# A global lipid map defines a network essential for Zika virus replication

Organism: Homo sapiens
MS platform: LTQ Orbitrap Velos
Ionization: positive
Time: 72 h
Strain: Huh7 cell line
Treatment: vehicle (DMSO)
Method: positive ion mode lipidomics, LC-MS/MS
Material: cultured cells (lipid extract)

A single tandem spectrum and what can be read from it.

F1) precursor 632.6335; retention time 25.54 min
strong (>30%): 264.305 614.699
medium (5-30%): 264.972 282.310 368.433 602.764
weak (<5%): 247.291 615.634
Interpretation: Composition C42H82NO2+; not identified further. A better scan would help confirm this. Some main peaks are unassigned, so the spectrum may be mixed.
